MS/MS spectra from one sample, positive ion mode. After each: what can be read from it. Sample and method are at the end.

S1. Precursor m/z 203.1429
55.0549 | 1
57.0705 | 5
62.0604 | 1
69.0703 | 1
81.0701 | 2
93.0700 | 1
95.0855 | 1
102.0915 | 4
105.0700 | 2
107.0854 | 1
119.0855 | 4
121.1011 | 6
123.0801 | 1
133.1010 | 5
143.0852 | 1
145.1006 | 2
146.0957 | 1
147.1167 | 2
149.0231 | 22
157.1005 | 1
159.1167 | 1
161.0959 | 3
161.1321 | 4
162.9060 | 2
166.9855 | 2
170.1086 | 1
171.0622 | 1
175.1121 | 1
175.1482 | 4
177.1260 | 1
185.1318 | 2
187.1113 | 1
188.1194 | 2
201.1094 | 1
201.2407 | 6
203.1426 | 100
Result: Ion formula probably C14H19O+. Retention 0.1 min.

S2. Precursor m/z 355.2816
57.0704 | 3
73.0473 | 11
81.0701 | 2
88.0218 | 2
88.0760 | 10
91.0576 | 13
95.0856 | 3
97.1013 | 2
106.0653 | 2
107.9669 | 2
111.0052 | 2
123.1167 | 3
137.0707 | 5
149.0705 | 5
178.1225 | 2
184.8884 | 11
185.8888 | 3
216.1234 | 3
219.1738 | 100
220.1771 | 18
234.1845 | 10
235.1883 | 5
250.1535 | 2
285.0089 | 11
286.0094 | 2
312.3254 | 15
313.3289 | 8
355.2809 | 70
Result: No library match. Formula candidates: C17H35N6O2+ (score 0.08, explains 56%). Low-mass fragments fit 137.0707 C7H9N2O+, 88.0760 C4H10NO+. Retention 0.1 min.

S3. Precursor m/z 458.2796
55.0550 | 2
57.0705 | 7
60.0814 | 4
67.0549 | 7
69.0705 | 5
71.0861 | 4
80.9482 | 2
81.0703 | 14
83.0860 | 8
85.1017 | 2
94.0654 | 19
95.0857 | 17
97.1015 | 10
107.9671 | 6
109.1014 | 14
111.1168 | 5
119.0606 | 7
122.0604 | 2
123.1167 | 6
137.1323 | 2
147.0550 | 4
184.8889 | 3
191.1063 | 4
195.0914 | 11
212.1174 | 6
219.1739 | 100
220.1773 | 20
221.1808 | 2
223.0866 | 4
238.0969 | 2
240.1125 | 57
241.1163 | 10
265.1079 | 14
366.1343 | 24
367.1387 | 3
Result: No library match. No formula scored well. Low-mass fragments fit 123.1167 C9H15+, 119.0606 C7H7N2+, 109.1014 C8H13+, 97.1015 C7H13+, 95.0857 C7H11+, 94.0654 C6H8N+, 83.0860 C6H11+, 81.0703 C6H9+. Retention 0.1 min.

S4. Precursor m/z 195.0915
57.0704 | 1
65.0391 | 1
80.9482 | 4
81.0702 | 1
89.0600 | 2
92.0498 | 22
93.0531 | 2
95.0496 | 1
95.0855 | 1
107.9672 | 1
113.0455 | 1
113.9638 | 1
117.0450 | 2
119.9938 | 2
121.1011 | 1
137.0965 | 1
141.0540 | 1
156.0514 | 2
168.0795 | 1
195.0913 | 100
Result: Ion formula probably C13H11N2+. Retention 0.1 min.
Assigned peaks: m/z 92.0498 C6H6N+ loss of C7H5N; m/z 117.0450 C7H5N2+ loss of C6H6; m/z 195.0913 C13H11N2+ (precursor)

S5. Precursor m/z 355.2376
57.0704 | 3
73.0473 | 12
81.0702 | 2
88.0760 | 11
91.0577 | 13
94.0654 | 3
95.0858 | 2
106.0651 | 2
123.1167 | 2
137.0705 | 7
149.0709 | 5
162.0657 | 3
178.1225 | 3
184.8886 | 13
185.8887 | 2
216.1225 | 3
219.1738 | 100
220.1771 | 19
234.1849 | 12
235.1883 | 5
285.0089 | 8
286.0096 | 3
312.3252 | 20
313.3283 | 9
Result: Tentatively 1-[(3,5-ditert-butyl-4-hydroxyphenyl)methyl]-3-phenylurea, CC(C)(C)c1cc(CNC(=O)Nc2ccccc2)cc(C(C)(C)C)c1O or a related isomer (C22H30N2O2, [M+H]+). Class: Benzene and substituted derivatives. Retention 0.1 min.
Chance of each structure for C22H30N2O2 [M+H]+: 1-[(3,5-ditert-butyl-4-hydroxyphenyl)methyl]-3-phenylurea, CC(C)(C)c1cc(CNC(=O)Nc2ccccc2)cc(C(C)(C)C)c1O 16%; not listed 84%
Assigned peaks: m/z 88.0760 C4H10NO+; m/z 137.0705 C7H9N2O+; m/z 149.0709 C8H9N2O+; m/z 219.1738 C15H23O+ loss of C7H8N2O; m/z 234.1849 C15H24NO+ loss of C7H7NO

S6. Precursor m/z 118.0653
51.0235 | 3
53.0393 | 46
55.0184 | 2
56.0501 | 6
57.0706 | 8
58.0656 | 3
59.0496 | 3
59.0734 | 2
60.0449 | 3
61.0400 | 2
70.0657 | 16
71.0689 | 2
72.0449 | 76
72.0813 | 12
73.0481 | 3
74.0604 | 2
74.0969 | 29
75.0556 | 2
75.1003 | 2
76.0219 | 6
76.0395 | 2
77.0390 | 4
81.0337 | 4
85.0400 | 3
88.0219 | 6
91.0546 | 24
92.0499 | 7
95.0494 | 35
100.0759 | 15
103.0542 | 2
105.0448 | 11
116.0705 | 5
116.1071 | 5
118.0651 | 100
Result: The ion is C8H8N+. Retention 0.1 min.

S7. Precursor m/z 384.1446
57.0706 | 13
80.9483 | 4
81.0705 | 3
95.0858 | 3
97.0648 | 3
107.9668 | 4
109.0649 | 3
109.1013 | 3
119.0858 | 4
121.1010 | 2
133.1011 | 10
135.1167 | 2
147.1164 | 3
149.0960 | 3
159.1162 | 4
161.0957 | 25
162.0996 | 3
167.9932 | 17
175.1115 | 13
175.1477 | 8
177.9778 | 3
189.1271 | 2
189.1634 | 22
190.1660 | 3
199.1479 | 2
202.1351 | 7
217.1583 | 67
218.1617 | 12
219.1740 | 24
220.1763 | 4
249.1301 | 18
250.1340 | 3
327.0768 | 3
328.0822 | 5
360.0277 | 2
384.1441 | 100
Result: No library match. No formula scored well. Low-mass fragments fit 133.1011 C10H13+, 119.0858 C9H11+. Retention 0.0 min.

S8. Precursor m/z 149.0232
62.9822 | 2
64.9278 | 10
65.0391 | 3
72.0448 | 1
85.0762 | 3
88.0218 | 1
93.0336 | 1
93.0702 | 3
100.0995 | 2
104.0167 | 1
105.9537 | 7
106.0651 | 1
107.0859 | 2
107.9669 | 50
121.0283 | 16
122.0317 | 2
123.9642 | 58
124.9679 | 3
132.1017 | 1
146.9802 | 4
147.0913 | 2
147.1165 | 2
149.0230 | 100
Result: Ion formula probably C8H5O3+. Retention 0.1 min.

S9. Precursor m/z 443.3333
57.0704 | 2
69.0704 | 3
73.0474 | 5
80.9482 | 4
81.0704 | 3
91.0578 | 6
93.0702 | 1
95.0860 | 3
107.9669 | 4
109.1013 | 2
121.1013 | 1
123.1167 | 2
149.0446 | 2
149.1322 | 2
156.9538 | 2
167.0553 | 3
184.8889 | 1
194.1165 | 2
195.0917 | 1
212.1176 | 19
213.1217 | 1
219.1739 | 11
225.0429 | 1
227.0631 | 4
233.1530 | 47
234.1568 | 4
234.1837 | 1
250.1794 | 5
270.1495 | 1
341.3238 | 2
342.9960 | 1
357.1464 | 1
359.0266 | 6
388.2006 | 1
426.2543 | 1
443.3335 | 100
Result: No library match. No formula scored well. Low-mass fragments fit 95.0860 C7H11+, 81.0704 C6H9+, 69.0704 C5H9+. Retention 0.1 min.

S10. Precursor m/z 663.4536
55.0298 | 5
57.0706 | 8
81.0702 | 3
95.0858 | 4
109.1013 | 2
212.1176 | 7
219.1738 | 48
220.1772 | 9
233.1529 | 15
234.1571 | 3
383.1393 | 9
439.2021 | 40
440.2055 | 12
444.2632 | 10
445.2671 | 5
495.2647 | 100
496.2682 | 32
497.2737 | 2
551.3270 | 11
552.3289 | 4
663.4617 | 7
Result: The ion is C42H64O4P+. Retention 0.1 min.

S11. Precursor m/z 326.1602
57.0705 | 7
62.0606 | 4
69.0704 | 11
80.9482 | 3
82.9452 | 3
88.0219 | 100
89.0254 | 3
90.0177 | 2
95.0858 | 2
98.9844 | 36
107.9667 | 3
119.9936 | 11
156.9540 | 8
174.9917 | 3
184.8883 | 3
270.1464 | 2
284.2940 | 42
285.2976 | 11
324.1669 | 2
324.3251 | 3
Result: Tentatively CN(C)C(=S)Sc1cc(C(C)(C)C)c(O)c(C(C)(C)C)c1 or a related isomer (C17H27NOS2, [M+H]+). Retention 0.1 min.
Chance of each structure for C17H27NOS2 [M+H]+: CN(C)C(=S)Sc1cc(C(C)(C)C)c(O)c(C(C)(C)C)c1 41%; not listed 59%
Assigned peaks: m/z 57.0705 C4H9+; m/z 62.0606 C2H8NO+; m/z 69.0704 C5H9+; m/z 88.0219 C3H6NS+; m/z 119.9936 C3H6NS2+

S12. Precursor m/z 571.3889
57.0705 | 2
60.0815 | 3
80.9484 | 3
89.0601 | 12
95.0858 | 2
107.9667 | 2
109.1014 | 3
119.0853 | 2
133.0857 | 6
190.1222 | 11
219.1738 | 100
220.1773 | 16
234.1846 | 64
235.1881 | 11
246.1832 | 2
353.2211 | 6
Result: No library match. No formula scored well. Low-mass fragments fit 133.0857 C6H13O3+, 89.0601 C4H9O2+. Retention 0.1 min.

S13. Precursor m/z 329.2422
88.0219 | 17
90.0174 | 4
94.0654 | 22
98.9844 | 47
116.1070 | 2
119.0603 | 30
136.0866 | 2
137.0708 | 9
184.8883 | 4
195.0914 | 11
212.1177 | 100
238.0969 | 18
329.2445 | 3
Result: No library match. No formula scored well. Low-mass fragments fit 119.0603 C7H7N2+, 94.0654 C6H8N+. Retention 0.1 min.

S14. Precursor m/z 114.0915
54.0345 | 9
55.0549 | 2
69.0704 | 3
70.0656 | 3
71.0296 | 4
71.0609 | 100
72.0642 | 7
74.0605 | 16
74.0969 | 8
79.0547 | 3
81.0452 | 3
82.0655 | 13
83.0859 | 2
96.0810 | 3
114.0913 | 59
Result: Ion C6H12NO+, likely [M+H]+ of C6H11NO; structure open. Some main peaks are unassigned, so the spectrum may be mixed. Retention 0.1 min.

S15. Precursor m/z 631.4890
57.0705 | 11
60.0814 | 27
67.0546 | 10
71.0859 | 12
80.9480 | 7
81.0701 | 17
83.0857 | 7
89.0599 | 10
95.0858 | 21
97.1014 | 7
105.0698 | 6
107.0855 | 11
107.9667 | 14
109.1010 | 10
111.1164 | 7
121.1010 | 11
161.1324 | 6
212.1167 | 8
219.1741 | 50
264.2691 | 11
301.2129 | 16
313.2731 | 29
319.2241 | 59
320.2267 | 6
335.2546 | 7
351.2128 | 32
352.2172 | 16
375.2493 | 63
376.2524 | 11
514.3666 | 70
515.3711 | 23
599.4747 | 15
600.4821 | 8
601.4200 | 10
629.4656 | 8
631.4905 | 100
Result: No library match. Formula candidates: C34H67N2O8+ (score 0.47, explains 71%). Low-mass fragments fit 161.1324 C12H17+, 121.1010 C9H13+, 109.1010 C8H13+, 107.0855 C8H11+, 105.0698 C8H9+, 97.1014 C7H13+, 95.0858 C7H11+, 89.0599 C4H9O2+, 83.0857 C6H11+, 81.0701 C6H9+, 71.0859 C5H11+, 67.0546 C5H7+. Retention 0.1 min.

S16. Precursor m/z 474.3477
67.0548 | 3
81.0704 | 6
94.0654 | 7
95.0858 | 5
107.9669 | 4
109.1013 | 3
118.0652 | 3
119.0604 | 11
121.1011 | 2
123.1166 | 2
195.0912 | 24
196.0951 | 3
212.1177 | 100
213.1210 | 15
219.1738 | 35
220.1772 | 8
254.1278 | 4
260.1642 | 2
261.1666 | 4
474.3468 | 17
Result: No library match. No formula scored well. Low-mass fragments fit 119.0604 C7H7N2+, 95.0858 C7H11+, 94.0654 C6H8N+, 81.0704 C6H9+. Retention 0.1 min.

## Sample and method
Species: Nelumbo nucifera
Mass spectrometer: Q Exactive
Study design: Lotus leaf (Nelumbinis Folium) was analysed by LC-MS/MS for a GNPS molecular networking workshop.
Method: Q Exactive
Material: leaf
Data set: Workshop molecular network
